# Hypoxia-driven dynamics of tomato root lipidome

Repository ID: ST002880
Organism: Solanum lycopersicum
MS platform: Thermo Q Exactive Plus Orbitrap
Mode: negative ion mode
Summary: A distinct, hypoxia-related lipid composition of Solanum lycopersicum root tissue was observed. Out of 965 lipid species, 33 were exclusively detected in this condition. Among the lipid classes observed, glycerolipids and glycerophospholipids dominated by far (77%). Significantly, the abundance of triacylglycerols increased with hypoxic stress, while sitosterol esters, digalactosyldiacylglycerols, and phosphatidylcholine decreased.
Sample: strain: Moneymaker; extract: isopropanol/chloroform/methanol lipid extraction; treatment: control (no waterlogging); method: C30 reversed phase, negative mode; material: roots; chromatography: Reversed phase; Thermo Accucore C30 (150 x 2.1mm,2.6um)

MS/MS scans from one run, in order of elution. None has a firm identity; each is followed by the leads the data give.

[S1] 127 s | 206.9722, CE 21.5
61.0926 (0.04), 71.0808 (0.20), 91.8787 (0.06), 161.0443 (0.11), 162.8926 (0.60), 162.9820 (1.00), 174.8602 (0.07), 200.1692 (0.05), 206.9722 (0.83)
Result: Likely inorganic or metal-containing ion. Confidence 0.80. The spectrum may be mixed.

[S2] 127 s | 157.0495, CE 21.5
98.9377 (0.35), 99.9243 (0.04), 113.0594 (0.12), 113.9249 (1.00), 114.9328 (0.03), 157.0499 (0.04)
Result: Likely inorganic or metal-containing ion. Confidence 0.80. The spectrum may be mixed.

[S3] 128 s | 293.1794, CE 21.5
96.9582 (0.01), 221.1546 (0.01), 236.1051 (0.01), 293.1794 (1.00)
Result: [M-H]- of C14H30O4S; probably Myristyl sulfate, CCCCCCCCCCCCCCOS(=O)(=O)O or a near isomer.

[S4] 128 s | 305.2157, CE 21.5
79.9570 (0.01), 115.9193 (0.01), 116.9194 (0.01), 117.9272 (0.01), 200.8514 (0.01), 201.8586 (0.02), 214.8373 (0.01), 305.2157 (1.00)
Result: Composition C16H33O3S-; not identified further.

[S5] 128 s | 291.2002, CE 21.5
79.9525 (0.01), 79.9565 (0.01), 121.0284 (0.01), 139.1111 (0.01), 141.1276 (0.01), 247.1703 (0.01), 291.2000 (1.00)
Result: Ion formula probably C15H31O3S-.

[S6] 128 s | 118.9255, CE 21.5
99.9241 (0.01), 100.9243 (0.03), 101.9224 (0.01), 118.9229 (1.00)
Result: Likely inorganic or metal-containing ion. Confidence 0.80.

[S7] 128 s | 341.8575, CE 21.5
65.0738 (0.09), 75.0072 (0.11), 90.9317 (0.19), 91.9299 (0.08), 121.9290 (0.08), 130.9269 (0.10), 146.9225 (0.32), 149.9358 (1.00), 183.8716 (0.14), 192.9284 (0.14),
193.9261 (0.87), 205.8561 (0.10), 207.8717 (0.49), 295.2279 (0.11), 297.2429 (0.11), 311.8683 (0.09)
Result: Likely inorganic or metal-containing ion. Confidence 0.80.

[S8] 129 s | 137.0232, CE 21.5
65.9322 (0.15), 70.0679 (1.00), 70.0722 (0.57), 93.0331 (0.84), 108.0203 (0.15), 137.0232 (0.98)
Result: Likely inorganic or metal-containing ion. A better scan would help confirm this. Confidence 0.78. The spectrum may be mixed.
